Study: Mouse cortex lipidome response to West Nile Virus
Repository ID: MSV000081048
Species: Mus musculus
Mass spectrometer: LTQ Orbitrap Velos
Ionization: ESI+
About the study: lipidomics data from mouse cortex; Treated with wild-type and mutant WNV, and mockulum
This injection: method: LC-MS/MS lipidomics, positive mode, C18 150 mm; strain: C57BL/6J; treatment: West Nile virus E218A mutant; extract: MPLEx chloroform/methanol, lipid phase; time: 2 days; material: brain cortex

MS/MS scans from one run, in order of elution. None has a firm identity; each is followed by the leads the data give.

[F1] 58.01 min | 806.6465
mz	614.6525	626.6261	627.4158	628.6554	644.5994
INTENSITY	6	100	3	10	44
annotation	-	C43H80NO+ (C5H8O7 lost)	-	-	C42H78NO3+ (C6H10O5 lost)
Result: Likely formula C48H87NO8 ([M+H]+, ion C48H88NO8+). A better scan would help confirm this. Estimated probability 0.88.

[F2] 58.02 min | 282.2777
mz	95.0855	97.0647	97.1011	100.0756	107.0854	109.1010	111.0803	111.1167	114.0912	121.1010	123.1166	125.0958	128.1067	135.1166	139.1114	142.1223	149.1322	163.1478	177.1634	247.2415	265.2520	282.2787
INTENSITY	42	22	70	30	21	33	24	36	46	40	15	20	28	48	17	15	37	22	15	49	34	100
annotation	C7H11+ (C11H25NO lost)	C6H9O+ (C12H27N lost)	C7H13+ (C11H23NO lost)	C5H10NO+ (C13H26 lost)	C8H11+ (C10H25NO lost)	C8H13+ (C10H23NO lost)	C7H11O+ (C11H25N lost)	C8H15+ (C10H21NO lost)	C6H12NO+ (C12H24 lost)	C9H13+ (C9H23NO lost)	C9H15+ (C9H21NO lost)	C8H13O+ (C10H23N lost)	C7H14NO+ (C11H22 lost)	C10H15+ (C8H21NO lost)	C9H15O+ (C9H21N lost)	C8H16NO+ (C10H20 lost)	C11H17+ (C7H19NO lost)	-	-	C18H31+ (H2O + NH3 lost)	C18H33O+ (NH3 lost)	precursor
Result: A weak lead: FA 18:1 amide, C18H35NO, [M+H]+. Estimated probability 0.53.

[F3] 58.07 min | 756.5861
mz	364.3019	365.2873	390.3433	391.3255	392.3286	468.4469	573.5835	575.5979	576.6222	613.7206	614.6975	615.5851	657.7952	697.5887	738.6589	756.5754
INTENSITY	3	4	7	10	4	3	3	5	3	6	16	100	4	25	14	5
annotation	-	-	-	-	-	-	-	-	-	-	-	C38H80O3P+ (C5H3NO4 lost)	-	C42H82O5P+ (CHNO2 lost)	-	-
Result: Probably PA O-40:4, C43H79O7P, as [M+NH4]+. Estimated probability 0.74.

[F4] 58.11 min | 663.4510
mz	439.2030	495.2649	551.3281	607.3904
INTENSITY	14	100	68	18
annotation	C26H32O4P+	C30H40O4P+ (C12H24 lost)	C34H48O4P+ (C8H16 lost)	C38H56O4P+ (C4H8 lost)
Result: [M+H]+ of C42H63O4P, probably Tris(2,4-di-tert-butylphenyl)phosphate, CC(C)(C)c1ccc(OP(=O)(Oc2ccc(C(C)(C)C)cc2C(C)(C)C)Oc2ccc(C(C)(C)C)cc2C(C)(C)C)c(C(C)(C)C)c1. Class: Organic phosphoric acids and derivatives. Estimated probability 0.80.
Structure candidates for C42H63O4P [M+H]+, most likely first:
- Tris(2,4-di-tert-butylphenyl)phosphate, CC(C)(C)c1ccc(OP(=O)(Oc2ccc(C(C)(C)C)cc2C(C)(C)C)Oc2ccc(C(C)(C)C)cc2C(C)(C)C)c(C(C)(C)C)c1, p=0.80
- tris(3,5-ditert-butylphenyl) phosphate, CC(C)(C)c1cc(OP(=O)(Oc2cc(C(C)(C)C)cc(C(C)(C)C)c2)Oc2cc(C(C)(C)C)cc(C(C)(C)C)c2)cc(C(C)(C)C)c1, p=0.04
- other, p=0.16

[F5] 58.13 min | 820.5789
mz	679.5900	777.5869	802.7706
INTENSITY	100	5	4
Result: Composition C47H83NO8P+; not identified further. Class: Glycerophospholipids. A better scan would help confirm this. Estimated probability 0.94.

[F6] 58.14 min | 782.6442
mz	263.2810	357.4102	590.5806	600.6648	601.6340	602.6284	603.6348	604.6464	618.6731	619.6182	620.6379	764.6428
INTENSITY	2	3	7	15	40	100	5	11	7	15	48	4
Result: Ion formula probably C46H88NO8+. A better scan would help confirm this.

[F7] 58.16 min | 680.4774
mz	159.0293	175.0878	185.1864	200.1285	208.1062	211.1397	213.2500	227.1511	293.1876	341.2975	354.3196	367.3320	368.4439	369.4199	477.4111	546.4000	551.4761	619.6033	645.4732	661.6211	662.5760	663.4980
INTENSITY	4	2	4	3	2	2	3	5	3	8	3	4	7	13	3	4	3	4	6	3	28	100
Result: Ion formula probably C42H67NO4P+. This ion alone may not settle the call. Much of the strong signal is not assigned to this ion.

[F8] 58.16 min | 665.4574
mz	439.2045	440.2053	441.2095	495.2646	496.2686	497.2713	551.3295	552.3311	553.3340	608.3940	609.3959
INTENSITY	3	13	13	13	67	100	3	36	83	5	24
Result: Ion formula probably C42H64O4P+. The selected precursor is its M+2 isotope peak.

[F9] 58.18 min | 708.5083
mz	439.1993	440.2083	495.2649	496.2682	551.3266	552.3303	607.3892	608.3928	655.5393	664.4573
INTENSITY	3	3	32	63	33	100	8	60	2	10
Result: Candidate ion formulas, none certain: C37H76NO7P2+ (score 0.14, explains 77%). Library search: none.

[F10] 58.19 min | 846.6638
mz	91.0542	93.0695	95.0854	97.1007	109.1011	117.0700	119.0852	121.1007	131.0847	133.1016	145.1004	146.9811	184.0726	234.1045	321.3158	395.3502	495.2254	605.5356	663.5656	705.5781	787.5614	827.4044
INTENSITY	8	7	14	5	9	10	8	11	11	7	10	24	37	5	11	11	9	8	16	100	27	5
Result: Fragments with one fitting formula: 145.1004 C11H13+, 133.1016 C10H13+, 131.0847 C10H11+, 121.1007 C9H13+, 119.0852 C9H11+, 117.0700 C9H9+, 109.1011 C8H13+, 97.1007 C7H13+, 95.0854 C7H11+, 93.0695 C7H9+, 91.0542 C7H7+. Formula: undetermined. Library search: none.

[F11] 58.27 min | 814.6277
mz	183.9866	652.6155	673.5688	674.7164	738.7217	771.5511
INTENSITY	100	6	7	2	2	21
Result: Ion formula probably C46H89NO8P+. A better scan would help confirm this.

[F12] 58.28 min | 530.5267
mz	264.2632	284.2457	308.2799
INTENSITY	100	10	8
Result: Ion formula probably C36H68NO+.

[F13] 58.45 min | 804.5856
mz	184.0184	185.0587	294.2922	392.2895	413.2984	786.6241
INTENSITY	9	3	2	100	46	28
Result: Ion formula probably C47H83NO7P+. A better scan would help confirm this.

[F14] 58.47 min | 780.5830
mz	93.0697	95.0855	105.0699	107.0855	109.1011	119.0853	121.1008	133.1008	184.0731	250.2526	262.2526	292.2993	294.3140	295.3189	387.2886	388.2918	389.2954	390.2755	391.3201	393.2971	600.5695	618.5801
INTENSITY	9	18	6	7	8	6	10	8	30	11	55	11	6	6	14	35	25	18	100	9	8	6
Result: Fragments with one fitting formula: 133.1008 C10H13+, 121.1008 C9H13+, 119.0853 C9H11+, 109.1011 C8H13+, 107.0855 C8H11+, 105.0699 C8H9+, 95.0855 C7H11+, 93.0697 C7H9+. Formula: undetermined. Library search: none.

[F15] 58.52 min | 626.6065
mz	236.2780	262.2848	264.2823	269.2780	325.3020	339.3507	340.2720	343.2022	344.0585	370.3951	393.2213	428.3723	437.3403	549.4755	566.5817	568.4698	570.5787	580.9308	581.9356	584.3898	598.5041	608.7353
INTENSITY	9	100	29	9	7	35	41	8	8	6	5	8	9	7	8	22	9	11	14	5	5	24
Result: Ion formula probably C39H80NO4+. A better scan would help confirm this.

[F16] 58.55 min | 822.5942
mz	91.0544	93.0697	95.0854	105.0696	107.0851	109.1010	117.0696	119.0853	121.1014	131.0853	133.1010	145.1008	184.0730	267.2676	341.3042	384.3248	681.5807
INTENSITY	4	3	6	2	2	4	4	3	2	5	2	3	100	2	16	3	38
annotation	-	-	C7H11+	-	-	C8H13+	-	-	-	C10H11+	-	-	C5H15NO4P+	-	C21H41O3+	-	C45H77O4+ (C2H8NO4P lost)
Result: Ion formula probably C47H85NO8P+. Estimated probability 0.80.

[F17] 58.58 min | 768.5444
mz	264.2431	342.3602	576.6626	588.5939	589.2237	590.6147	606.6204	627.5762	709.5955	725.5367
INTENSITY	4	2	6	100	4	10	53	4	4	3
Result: Ion formula probably C41H80NNaO8P+. A better scan would help confirm this.

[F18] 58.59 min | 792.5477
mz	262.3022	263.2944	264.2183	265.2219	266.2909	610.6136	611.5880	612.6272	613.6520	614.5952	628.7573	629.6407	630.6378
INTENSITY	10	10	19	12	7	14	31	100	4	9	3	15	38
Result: Composition C45H79NO8P+; not identified further. A better scan would help confirm this. Much of the strong signal is not assigned to this ion.

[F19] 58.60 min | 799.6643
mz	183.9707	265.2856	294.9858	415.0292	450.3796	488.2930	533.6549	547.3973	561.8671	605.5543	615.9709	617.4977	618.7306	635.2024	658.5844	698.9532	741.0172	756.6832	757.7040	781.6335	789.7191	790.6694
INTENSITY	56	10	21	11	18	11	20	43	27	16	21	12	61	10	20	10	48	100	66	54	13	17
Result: Composition C46H92N2O6P+; not identified further. A better scan would help confirm this. Much of the strong signal is not assigned to this ion.

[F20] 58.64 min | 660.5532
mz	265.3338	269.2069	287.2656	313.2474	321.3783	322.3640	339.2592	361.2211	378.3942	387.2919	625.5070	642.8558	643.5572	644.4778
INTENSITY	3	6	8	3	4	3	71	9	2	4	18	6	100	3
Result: Composition C41H74NO5+; not identified further. A better scan would help confirm this.

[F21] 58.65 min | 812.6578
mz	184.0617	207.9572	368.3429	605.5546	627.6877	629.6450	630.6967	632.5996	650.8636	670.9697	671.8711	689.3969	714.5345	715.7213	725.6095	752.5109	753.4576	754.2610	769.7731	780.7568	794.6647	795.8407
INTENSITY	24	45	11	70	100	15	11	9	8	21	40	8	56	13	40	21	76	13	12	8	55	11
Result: Ion formula probably C47H90NO9+. This ion alone may not settle the call.

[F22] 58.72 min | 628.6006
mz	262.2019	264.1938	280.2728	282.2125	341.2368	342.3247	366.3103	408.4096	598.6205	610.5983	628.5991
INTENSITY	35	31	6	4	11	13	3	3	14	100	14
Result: Composition C42H78NO2+; not identified further. A better scan would help confirm this.
